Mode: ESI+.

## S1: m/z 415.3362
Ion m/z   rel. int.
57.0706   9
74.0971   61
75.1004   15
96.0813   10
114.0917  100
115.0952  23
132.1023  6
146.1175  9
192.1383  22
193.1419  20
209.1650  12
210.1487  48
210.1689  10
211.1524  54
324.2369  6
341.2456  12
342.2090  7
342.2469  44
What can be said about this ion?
By mass alone: 132.1023 C6H14NO2+, 114.0917 C6H12NO+, 96.0813 C6H10N+, 74.0971 C4H12N+. Eluted at 5.1 min.

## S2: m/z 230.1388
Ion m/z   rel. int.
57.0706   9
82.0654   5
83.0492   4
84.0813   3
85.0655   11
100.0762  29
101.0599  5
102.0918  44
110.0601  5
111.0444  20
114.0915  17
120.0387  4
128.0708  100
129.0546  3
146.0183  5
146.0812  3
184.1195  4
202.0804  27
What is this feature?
C11H20NO4+; most likely C11H19NO4 as [M+H]+. No structure assigned. Eluted at 4.8 min.
Peak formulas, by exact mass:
  57.0706 = C4H9+
  82.0654 = C5H8N+
  85.0655 = C5H9O+
  100.0762 = C5H10NO+
  101.0599 = C5H9O2+
  102.0918 = C5H12NO+
  110.0601 = C6H8NO+
  111.0444 = C6H7O2+
  114.0915 = C6H12NO+
  128.0708 = C6H10NO2+

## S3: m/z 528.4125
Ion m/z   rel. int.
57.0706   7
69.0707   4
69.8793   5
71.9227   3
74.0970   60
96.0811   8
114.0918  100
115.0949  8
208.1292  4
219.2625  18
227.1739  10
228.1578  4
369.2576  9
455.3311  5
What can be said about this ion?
By mass alone: 114.0918 C6H12NO+, 96.0811 C6H10N+, 74.0970 C4H12N+. Eluted at 5.1 min.

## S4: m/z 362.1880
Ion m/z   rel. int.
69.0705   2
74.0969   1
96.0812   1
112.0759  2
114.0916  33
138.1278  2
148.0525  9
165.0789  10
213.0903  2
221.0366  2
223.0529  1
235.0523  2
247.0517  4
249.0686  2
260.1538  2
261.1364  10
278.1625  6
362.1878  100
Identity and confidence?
By mass alone: 138.1278 C9H16N+, 114.0916 C6H12NO+, 112.0759 C6H10NO+, 69.0705 C5H9+. Tentative formulas, best first: C20H29NO3P+ (85% of fragment height). Eluted at 4.9 min.

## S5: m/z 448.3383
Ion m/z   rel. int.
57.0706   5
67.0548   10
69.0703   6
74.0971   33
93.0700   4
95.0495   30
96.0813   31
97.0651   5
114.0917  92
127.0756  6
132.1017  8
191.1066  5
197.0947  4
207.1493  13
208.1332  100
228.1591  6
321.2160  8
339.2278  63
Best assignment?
Ion formula probably C22H46N3O6+. This ion alone may not settle the call. Eluted at 4.7 min.
Peak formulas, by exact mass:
  57.0706 = C4H9+
  67.0548 = C5H7+
  69.0703 = C5H9+
  74.0971 = C4H12N+
  93.0700 = C7H9+
  95.0495 = C6H7O+
  96.0813 = C6H10N+
  97.0651 = C6H9O+
  114.0917 = C6H12NO+
  127.0756 = C7H11O2+
  132.1017 = C6H14NO2+
  191.1066 = C12H15O2+
  207.1493 = C12H19N2O+
  208.1332 = C12H18NO2+

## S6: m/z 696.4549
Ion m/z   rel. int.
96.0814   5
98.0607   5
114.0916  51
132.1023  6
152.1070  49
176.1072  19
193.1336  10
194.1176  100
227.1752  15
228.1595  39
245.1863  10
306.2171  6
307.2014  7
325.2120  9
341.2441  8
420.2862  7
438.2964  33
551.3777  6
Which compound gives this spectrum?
By mass alone: 152.1070 C9H14NO+, 132.1023 C6H14NO2+, 114.0916 C6H12NO+, 98.0607 C5H8NO+. Eluted at 4.8 min.

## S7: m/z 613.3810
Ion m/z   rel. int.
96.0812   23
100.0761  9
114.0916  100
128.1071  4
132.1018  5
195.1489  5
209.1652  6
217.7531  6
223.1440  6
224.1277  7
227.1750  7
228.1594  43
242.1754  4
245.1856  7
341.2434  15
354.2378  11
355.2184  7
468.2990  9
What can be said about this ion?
By mass alone: 114.0916 C6H12NO+, 100.0761 C5H10NO+, 96.0812 C6H10N+. Eluted at 4.9 min.

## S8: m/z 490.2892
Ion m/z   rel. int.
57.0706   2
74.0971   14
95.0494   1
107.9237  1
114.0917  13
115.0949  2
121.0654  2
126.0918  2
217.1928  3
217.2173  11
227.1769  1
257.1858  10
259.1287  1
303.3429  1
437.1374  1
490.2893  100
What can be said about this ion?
C24H41N3NaO6+; most likely C24H41N3O6 as [M+Na]+. No structure assigned. This ion alone may not settle the call. Eluted at 4.6 min.
Peak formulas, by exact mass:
  57.0706 = C4H9+
  74.0971 = C4H12N+
  95.0494 = C6H7O+
  114.0917 = C6H12NO+
  121.0654 = C8H9O+
  126.0918 = C7H12NO+
  217.2173 = C13H29O2+
  259.1287 = C11H19N2O5+
  490.2893 = C24H41N3NaO6+ precursor

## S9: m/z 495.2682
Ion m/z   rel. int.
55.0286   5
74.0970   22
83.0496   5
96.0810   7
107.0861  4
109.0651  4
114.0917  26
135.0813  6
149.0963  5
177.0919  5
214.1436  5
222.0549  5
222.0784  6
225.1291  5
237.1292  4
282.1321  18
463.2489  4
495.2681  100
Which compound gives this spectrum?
By mass alone: 149.0963 C10H13O+, 135.0813 C9H11O+, 114.0917 C6H12NO+, 109.0651 C7H9O+, 107.0861 C8H11+, 96.0810 C6H10N+, 83.0496 C5H7O+, 74.0970 C4H12N+. Eluted at 5.1 min.

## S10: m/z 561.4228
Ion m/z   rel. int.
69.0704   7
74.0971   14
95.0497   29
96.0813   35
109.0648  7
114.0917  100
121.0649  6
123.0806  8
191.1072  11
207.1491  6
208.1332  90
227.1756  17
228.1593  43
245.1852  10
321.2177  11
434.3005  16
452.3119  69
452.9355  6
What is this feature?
By mass alone: 123.0806 C8H11O+, 121.0649 C8H9O+, 114.0917 C6H12NO+, 109.0648 C7H9O+, 96.0813 C6H10N+, 95.0497 C6H7O+, 74.0971 C4H12N+, 69.0704 C5H9+. Eluted at 5.1 min.

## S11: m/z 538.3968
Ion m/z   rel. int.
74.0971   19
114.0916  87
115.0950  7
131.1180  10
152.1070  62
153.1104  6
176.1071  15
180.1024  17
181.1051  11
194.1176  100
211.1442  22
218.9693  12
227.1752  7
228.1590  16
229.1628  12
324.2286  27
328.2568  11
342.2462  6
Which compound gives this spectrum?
By mass alone: 152.1070 C9H14NO+, 131.1180 C6H15N2O+, 114.0916 C6H12NO+, 74.0971 C4H12N+. Eluted at 4.9 min.

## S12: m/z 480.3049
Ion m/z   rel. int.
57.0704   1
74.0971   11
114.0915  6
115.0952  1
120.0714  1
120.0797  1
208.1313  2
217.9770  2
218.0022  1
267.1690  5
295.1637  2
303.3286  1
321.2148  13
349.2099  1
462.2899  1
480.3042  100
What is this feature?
Ion formula probably C23H43N3NaO6+. Eluted at 4.9 min.
Peak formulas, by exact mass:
  57.0704 = C4H9+
  74.0971 = C4H12N+
  114.0915 = C6H12NO+
  120.0797 = C6H11NNa+
  208.1313 = C10H19NNaO2+
  267.1690 = C12H24N2NaO3+
  295.1637 = C13H24N2NaO4+
  349.2099 = C17H30N2NaO4+
  480.3042 = C23H43N3NaO6+ precursor

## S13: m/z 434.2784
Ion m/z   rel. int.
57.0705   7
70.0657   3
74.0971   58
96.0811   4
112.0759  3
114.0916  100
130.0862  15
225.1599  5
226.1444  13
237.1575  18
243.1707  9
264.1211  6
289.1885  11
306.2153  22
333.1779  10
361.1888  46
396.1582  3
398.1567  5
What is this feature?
By mass alone: 114.0916 C6H12NO+, 74.0971 C4H12N+. Eluted at 4.8 min.

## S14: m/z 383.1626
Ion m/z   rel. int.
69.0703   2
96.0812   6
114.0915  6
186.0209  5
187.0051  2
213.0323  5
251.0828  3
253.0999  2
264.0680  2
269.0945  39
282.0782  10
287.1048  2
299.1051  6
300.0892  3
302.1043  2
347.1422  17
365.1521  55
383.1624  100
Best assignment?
Losses from the precursor: H2O to 365.1521, 2 H2O to 347.1422. By mass alone: 114.0915 C6H12NO+, 96.0812 C6H10N+. Eluted at 5.0 min.

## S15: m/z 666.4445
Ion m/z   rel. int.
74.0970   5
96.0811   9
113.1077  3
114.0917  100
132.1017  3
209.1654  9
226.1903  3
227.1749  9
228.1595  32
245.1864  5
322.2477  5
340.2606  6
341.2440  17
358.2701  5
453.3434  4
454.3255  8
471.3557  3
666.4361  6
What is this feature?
Ion formula probably C34H60N5O8+. This ion alone may not settle the call. Eluted at 5.1 min.
Peak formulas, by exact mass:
  74.0970 = C4H12N+
  96.0811 = C6H10N+
  114.0917 = C6H12NO+
  209.1654 = C12H21N2O+
  228.1595 = C12H22NO3+
  245.1864 = C12H25N2O3+
  340.2606 = C18H34N3O3+
  341.2440 = C18H33N2O4+
  454.3255 = C19H44N5O7+

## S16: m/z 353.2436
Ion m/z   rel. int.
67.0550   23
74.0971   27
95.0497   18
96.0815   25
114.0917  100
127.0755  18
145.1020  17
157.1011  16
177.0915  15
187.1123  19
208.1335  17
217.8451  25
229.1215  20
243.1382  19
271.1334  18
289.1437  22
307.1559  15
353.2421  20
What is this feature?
Ion formula probably C19H33N2O4+. This ion alone may not settle the call. Eluted at 5.1 min.
Peak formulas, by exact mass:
  67.0550 = C5H7+
  74.0971 = C4H12N+
  95.0497 = C6H7O+
  96.0815 = C6H10N+
  114.0917 = C6H12NO+
  127.0755 = C7H11O2+
  145.1020 = C11H13+
  157.1011 = C12H13+
  177.0915 = C11H13O2+
  187.1123 = C13H15O+
  208.1335 = C12H18NO2+
  243.1382 = C16H19O2+
  353.2421 = C19H33N2O4+ precursor

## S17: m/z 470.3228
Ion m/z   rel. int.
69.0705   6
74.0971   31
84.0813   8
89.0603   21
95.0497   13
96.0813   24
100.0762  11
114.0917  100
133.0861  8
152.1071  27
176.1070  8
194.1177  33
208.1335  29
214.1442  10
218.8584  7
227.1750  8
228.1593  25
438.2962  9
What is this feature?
Ion formula probably C24H44N3O6+. Eluted at 4.7 min.
Peak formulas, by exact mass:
  69.0705 = C5H9+
  74.0971 = C4H12N+
  84.0813 = C5H10N+
  95.0497 = C6H7O+
  96.0813 = C6H10N+
  100.0762 = C5H10NO+
  114.0917 = C6H12NO+
  152.1071 = C9H14NO+
  176.1070 = C11H14NO+
  194.1177 = C11H16NO2+
  208.1335 = C12H18NO2+
  214.1442 = C11H20NO3+
  228.1593 = C12H22NO3+

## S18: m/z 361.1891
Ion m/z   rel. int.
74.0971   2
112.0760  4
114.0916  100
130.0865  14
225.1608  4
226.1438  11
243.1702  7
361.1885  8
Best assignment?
By mass alone: 130.0865 C6H12NO2+, 114.0916 C6H12NO+. Eluted at 4.8 min.

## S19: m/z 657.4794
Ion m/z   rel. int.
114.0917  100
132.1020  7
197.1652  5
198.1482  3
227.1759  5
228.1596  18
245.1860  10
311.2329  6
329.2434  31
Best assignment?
By mass alone: 132.1020 C6H14NO2+, 114.0917 C6H12NO+. Eluted at 5.0 min.

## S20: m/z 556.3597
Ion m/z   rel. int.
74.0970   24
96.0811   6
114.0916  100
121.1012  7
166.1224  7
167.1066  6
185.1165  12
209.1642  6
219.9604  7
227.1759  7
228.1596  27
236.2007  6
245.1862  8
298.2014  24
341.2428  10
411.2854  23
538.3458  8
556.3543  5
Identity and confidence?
By mass alone: 121.1012 C9H13+, 114.0916 C6H12NO+, 96.0811 C6H10N+, 74.0970 C4H12N+. Eluted at 4.8 min.

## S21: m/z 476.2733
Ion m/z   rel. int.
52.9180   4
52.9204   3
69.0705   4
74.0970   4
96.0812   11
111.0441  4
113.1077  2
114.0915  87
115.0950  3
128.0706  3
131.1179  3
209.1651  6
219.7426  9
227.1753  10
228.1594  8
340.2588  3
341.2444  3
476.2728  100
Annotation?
Ion formula probably C23H39N3NaO6+. This ion alone may not settle the call. Eluted at 4.9 min.
Peak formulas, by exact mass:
  69.0705 = C5H9+
  74.0970 = C4H12N+
  96.0812 = C6H10N+
  111.0441 = C6H7O2+
  114.0915 = C6H12NO+
  209.1651 = C12H21N2O+
  227.1753 = C12H23N2O2+
  228.1594 = C12H22NO3+
  476.2728 = C23H39N3NaO6+ precursor

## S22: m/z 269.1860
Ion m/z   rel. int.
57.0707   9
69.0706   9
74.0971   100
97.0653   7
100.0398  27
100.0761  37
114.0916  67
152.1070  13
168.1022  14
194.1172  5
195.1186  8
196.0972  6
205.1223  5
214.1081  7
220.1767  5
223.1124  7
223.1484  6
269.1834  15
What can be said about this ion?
Ion formula probably C14H25N2O3+. Eluted at 4.9 min.
Peak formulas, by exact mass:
  57.0707 = C4H9+
  69.0706 = C5H9+
  74.0971 = C4H12N+
  97.0653 = C6H9O+
  100.0398 = C4H6NO2+
  100.0761 = C5H10NO+
  114.0916 = C6H12NO+
  152.1070 = C9H14NO+
  168.1022 = C9H14NO2+
  194.1172 = C11H16NO2+
  196.0972 = C10H14NO3+
  205.1223 = C13H17O2+

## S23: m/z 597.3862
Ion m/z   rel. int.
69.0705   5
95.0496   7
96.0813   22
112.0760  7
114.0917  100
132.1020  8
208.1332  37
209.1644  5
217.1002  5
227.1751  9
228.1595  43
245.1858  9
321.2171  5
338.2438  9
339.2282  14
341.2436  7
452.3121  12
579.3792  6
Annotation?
By mass alone: 132.1020 C6H14NO2+, 114.0917 C6H12NO+, 112.0760 C6H10NO+, 96.0813 C6H10N+, 95.0496 C6H7O+, 69.0705 C5H9+. Eluted at 4.7 min.

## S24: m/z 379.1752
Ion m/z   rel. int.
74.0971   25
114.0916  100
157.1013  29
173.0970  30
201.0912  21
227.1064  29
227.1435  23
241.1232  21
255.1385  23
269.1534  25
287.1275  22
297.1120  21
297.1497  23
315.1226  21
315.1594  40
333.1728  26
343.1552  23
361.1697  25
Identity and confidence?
C20H27O7+; most likely C20H26O7 as [M+H]+. No structure assigned. Eluted at 5.1 min.
Peak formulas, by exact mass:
  157.1013 = C12H13+
  173.0970 = C12H13O+
  201.0912 = C13H13O2+
  227.1064 = C15H15O2+
  227.1435 = C16H19O+
  241.1232 = C16H17O2+
  255.1385 = C17H19O2+
  297.1497 = C19H21O3+
  315.1594 = C19H23O4+
  343.1552 = C20H23O5+

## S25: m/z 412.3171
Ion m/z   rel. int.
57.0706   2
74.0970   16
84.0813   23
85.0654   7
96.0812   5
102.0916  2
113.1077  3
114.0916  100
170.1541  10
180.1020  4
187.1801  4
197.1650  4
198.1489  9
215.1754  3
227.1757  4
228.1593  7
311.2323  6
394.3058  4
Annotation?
C22H42N3O4+; most likely C22H41N3O4 as [M+H]+. No structure assigned. Eluted at 5.0 min.
Peak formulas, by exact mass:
  74.0970 = C4H12N+
  84.0813 = C5H10N+
  85.0654 = C5H9O+
  96.0812 = C6H10N+
  114.0916 = C6H12NO+
  170.1541 = C10H20NO+
  198.1489 = C11H20NO2+
  227.1757 = C12H23N2O2+
  228.1593 = C12H22NO3+

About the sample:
Source given for the study: environmental samples
Instrument: Q Exactive
Sample: method: LC-MS/MS positive mode, Q Exactive; setting: shipboard incubation experiment; material: seawater dissolved organic matter (PPL extract)
Dataset: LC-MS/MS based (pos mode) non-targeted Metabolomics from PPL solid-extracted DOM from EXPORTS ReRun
Keywords: dom, EXPORTS, Marine Metabolomics
Accession: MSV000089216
